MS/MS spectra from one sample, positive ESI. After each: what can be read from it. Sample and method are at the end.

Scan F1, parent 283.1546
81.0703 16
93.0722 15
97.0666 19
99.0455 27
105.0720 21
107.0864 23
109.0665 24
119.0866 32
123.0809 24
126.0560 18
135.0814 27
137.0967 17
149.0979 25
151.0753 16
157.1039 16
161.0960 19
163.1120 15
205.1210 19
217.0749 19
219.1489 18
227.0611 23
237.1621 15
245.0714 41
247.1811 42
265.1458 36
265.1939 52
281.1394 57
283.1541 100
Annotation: The ion is C15H23O5+. RT 199 s.

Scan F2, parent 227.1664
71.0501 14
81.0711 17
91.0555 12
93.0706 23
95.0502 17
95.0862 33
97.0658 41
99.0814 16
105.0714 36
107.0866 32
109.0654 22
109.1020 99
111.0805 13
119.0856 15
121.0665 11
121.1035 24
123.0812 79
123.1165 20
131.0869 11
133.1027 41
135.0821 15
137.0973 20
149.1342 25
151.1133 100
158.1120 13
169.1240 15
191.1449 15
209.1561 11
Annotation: Ion C13H23O3+, likely [M+H]+ of C13H22O3; structure open. Confidence 0.79. RT 200 s.
Peak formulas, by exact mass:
  209.1561 = C13H21O2+ (H2O lost)
  191.1449 = C13H19O+ (2 H2O lost)
  169.1240 = C10H17O2+ (C3H6O lost)
  151.1133 = C10H15O+ (C3H8O2 lost)
  149.1342 = C11H17+ (C2H6O3 lost)
  137.0973 = C9H13O+ (C4H10O2 lost)
  133.1027 = C10H13+ (C3H10O3 lost)
  131.0869 = C10H11+ (C3H12O3 lost)
  123.1165 = C9H15+
  123.0812 = C8H11O+
  121.0665 = C8H9O+
  119.0856 = C9H11+
  111.0805 = C7H11O+
  109.1020 = C8H13+
  109.0654 = C7H9O+
  107.0866 = C8H11+
  105.0714 = C8H9+
  99.0814 = C6H11O+
  97.0658 = C6H9O+
  95.0862 = C7H11+
  95.0502 = C6H7O+
  93.0706 = C7H9+
  91.0555 = C7H7+
  81.0711 = C6H9+
  71.0501 = C4H7O+

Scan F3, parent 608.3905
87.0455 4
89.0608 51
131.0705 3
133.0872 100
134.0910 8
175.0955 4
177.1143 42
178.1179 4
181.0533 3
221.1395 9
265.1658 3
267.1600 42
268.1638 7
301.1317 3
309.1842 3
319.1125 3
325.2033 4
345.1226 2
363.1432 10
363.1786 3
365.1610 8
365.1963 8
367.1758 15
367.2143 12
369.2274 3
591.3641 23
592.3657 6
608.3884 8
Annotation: Tentatively HO-PEG13-OH, OCCOCCOCCOCCOCCOCCOCCOCCOCCOCCOCCOCCOCCO (C26H54O14, [M+NH4]+). Likely class: Organooxygen compounds. Confidence 0.60. RT 204 s.
Peak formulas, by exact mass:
  608.3884 = precursor
  591.3641 = C26H55O14+ (NH3 lost)
  325.2033 = C18H29O5+
  267.1600 = C15H23O4+
  221.1395 = C10H21O5+
  177.1143 = C8H17O4+
  133.0872 = C6H13O3+
  89.0608 = C4H9O2+
Possible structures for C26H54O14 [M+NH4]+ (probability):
  HO-PEG13-OH, OCCOCCOCCOCCOCCOCCOCCOCCOCCOCCOCCOCCOCCO (0.60)
  something else (0.40)

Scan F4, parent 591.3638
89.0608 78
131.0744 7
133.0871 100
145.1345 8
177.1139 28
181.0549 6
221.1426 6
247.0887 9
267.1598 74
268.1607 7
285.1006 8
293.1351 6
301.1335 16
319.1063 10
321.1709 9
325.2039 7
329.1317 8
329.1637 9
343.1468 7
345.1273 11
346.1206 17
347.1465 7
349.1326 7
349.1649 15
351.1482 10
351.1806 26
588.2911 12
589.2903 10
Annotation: Small ions: 133.0871 C6H13O3+, 89.0608 C4H9O2+. RT 204 s.

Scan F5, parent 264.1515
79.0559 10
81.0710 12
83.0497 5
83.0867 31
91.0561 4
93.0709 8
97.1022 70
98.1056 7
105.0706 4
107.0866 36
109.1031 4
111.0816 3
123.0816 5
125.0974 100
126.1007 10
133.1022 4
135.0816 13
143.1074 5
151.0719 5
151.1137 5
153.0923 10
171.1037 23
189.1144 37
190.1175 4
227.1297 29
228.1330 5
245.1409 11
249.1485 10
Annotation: Small ions: 107.0866 C8H11+, 97.1022 C7H13+, 93.0709 C7H9+, 83.0867 C6H11+, 81.0710 C6H9+. RT 206 s.

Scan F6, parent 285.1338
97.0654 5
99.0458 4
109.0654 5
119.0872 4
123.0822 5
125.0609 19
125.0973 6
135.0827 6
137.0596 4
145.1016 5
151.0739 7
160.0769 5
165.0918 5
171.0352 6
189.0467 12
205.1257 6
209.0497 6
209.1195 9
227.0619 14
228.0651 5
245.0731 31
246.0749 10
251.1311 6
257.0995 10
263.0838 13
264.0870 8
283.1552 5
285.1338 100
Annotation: Precursor loses C6H10O5 to 123.0822. Small ions: 145.1016 C11H13+, 125.0973 C8H13O+, 125.0609 C7H9O2+, 123.0822 C8H11O+, 119.0872 C9H11+. RT 206 s.

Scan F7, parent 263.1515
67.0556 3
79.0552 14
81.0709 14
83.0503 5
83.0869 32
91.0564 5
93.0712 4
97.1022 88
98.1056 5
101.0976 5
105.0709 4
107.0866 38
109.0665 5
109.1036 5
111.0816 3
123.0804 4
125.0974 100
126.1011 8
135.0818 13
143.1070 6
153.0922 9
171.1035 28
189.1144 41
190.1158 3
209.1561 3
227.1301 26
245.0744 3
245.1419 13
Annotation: Precursor loses H2O to 245.1419. Small ions: 125.0974 C8H13O+, 107.0866 C8H11+, 101.0976 C6H13O+, 97.1022 C7H13+, 83.0869 C6H11+, 83.0503 C5H7O+, 81.0709 C6H9+, 79.0552 C6H7+. RT 207 s.

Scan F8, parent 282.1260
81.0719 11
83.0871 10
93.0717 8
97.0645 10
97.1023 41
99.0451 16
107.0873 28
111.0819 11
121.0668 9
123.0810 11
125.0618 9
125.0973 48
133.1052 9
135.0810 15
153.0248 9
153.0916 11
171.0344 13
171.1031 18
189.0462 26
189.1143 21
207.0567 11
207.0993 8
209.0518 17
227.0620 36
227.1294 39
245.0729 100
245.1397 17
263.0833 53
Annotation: Small ions: 125.0973 C8H13O+, 111.0819 C7H11O+, 99.0451 C5H7O2+, 97.1023 C7H13+, 83.0871 C6H11+. RT 207 s.

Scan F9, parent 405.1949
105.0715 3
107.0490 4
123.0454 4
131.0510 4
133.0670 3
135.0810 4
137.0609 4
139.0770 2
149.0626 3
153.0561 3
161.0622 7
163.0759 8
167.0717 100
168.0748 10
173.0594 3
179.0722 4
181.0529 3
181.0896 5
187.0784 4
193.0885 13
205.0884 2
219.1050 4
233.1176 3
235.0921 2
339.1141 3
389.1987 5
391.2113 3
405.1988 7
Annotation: Ion C22H29O7+, likely [M+H]+ of C22H28O7; structure open. Confidence 0.72. RT 208 s.
Peak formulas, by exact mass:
  179.0722 = C10H11O3+
  167.0717 = C9H11O3+
  163.0759 = C10H11O2+
  137.0609 = C8H9O2+
  123.0454 = C7H7O2+
Possible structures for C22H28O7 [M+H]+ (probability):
  COc1cc(CCC(=O)CC(O)CCc2cc(OC)c(O)c(OC)c2)ccc1O (0.15)
  COc1cc(CCC2CC(O)CC(c3cc(OC)c(O)c(OC)c3)O2)ccc1O (0.04)
  something else (0.81)

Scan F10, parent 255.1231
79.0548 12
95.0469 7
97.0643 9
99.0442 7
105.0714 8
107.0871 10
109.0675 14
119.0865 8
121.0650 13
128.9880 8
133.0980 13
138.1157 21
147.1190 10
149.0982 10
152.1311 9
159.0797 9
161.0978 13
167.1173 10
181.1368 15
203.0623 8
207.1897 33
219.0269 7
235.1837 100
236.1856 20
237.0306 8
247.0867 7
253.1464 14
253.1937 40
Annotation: Best ion formula, uncertain: C13H19O5+. This spectrum alone may not be enough to confirm it. Much of the strong signal is not assigned to this ion. RT 209 s.

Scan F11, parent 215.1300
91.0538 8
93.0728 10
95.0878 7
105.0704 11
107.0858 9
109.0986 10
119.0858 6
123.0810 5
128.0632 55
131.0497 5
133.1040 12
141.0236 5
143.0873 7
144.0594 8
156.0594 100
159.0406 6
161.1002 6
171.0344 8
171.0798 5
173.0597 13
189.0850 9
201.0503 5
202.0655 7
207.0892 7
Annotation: Small ions: 107.0858 C8H11+. RT 210 s.

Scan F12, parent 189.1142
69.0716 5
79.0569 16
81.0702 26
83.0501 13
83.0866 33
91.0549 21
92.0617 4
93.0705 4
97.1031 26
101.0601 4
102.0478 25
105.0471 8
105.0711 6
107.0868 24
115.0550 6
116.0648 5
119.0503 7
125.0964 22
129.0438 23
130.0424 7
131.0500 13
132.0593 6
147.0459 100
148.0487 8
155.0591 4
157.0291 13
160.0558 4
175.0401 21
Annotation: Small ions: 115.0550 C9H7+, 83.0866 C6H11+, 83.0501 C5H7O+, 81.0702 C6H9+. RT 211 s.

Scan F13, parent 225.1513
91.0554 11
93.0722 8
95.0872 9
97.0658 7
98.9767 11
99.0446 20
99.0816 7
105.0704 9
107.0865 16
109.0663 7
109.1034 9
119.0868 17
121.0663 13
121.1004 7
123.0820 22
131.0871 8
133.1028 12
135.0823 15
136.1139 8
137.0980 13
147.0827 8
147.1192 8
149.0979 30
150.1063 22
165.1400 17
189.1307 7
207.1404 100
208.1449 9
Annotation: Small ions: 149.0979 C10H13O+, 137.0980 C9H13O+, 135.0823 C9H11O+, 133.1028 C10H13+, 123.0820 C8H11O+, 121.0663 C8H9O+, 119.0868 C9H11+, 109.0663 C7H9O+, 107.0865 C8H11+, 99.0816 C6H11O+, 97.0658 C6H9O+, 91.0554 C7H7+. RT 214 s.

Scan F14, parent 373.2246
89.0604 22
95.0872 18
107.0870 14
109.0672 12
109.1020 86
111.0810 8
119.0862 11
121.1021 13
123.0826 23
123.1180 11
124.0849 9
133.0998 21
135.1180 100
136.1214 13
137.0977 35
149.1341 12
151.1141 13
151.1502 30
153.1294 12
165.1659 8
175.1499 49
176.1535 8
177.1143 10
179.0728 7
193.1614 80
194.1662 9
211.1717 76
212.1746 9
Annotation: Ion C19H33O7+, likely [M+H]+ of C19H32O7; structure open. Confidence 0.95. RT 215 s.
Peak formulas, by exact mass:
  211.1717 = C13H23O2+
  177.1143 = C8H17O4+
  175.1499 = C13H19+
  165.1659 = C12H21+
  153.1294 = C10H17O+
  149.1341 = C11H17+
  137.0977 = C9H13O+
  135.1180 = C10H15+
  123.1180 = C9H15+
  121.1021 = C9H13+
  119.0862 = C9H11+
  111.0810 = C7H11O+
  109.1020 = C8H13+
  107.0870 = C8H11+
  95.0872 = C7H11+
  89.0604 = C4H9O2+
Possible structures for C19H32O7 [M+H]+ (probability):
  CC1=CC(=O)CC(C)(C)C1CCC(C)OC1OC(CO)C(O)C(O)C1O (0.12)
  something else (0.88)

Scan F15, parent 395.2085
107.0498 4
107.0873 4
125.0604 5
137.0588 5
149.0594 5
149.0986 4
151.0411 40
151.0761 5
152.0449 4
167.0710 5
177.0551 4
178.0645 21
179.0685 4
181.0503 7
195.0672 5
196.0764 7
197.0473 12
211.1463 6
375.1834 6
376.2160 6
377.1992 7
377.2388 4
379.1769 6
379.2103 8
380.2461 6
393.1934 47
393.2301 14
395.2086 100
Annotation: Precursor loses H2O to 377.1992. Small ions: 107.0873 C8H11+. RT 215 s.

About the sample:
Source given for the study: Mus musculus
Mass spectrometer: impact
Study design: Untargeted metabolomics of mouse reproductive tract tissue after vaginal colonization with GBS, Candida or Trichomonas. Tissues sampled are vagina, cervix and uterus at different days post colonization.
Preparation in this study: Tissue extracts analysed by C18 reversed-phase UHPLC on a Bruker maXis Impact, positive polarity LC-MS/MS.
Sample: method: C18 RP-UHPLC positive maXis Impact
Tags: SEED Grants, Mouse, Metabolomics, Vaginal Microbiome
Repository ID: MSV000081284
